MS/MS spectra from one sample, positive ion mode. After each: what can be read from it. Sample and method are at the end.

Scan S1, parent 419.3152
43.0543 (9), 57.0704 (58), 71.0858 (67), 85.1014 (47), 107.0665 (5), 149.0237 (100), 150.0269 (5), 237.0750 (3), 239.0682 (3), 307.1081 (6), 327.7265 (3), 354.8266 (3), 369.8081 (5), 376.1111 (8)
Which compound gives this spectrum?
Formula candidates: C26H43O4+ (56% of fragment height). Top candidate: [M+H]+ of C26H42O4. Assuming C26H43O4+: fragments: 149.0237 C8H5O3+, 85.1014 C6H13+, 71.0858 C5H11+, 57.0704 C4H9+, 43.0543 C3H7+. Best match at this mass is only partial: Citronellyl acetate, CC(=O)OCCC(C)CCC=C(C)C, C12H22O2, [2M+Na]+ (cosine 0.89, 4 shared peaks). tR 62.6 min.

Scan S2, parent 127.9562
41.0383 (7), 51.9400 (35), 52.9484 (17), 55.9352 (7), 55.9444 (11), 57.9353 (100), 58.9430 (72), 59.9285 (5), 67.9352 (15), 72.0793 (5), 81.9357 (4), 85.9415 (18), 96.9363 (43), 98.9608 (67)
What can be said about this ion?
Likely inorganic or metal-containing ion. Confidence 0.80. tR 62.2 min.

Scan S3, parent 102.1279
41.0392 (9, C3H5+), 44.0504 (5, C2H6N+), 46.0296 (2), 46.0659 (27, C2H8N+), 57.0712 (2), 58.0659 (100, C3H8N+), 72.0812 (19, C4H10N+), 73.0876 (2), 73.9370 (3), 74.0970 (41, C4H12N+), 102.1283 (44, C6H16N+ precursor)
Which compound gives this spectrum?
[M+H]+ of C6H15N; a weak lead is Triethylamine, CCN(CC)CC or something close to it. Likely class: Organonitrogen compounds. Confidence 0.50. tR 62.6 min.
Chance of each structure for C6H15N [M+H]+: 48% Triethylamine, CCN(CC)CC; 52% none of these

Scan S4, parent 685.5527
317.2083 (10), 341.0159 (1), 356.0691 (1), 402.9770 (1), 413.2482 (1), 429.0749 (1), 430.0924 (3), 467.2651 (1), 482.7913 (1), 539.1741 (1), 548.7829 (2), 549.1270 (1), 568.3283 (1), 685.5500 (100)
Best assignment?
Ion formula probably C45H74NaO3+. A better scan would help confirm this. tR 62.3 min.

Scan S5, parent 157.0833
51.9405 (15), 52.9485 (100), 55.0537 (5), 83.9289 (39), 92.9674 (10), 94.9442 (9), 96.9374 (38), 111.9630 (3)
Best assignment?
Likely inorganic or metal-containing ion. Confidence 0.80. tR 62.1 min.

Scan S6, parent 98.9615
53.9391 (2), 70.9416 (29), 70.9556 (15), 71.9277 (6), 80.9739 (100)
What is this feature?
Likely inorganic or metal-containing ion. Confidence 0.80. tR 62.1 min.

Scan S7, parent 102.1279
41.0397 (11, C3H5+), 43.0536 (2), 44.0498 (12, C2H6N+), 46.0298 (6), 46.0658 (50, C2H8N+), 57.0699 (7, C4H9+), 57.9347 (4), 58.0656 (100, C3H8N+), 67.9345 (4), 72.0812 (15, C4H10N+), 73.9377 (2), 74.0967 (34, C4H12N+), 83.9285 (2), 102.1280 (60, C6H16N+ precursor)
What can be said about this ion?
[M+H]+ of C6H15N; a weak lead is Triethylamine, CCN(CC)CC or something close to it. Likely class: Organonitrogen compounds. Confidence 0.50. tR 62.0 min.
Chance of each structure for C6H15N [M+H]+: 47% Triethylamine, CCN(CC)CC; 53% none of these

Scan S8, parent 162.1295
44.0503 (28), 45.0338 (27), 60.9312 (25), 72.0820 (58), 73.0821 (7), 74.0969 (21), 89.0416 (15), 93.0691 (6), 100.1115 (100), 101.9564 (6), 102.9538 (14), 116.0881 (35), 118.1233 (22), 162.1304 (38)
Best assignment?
Losses from the precursor: C2H6O to 116.0881. Small ions: 100.1115 C6H14N+, 44.0503 C2H6N+. tR 62.4 min.

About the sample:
Sample origin: Homo sapiens
Instrument: 6545 Q-TOF LC/MS
Project: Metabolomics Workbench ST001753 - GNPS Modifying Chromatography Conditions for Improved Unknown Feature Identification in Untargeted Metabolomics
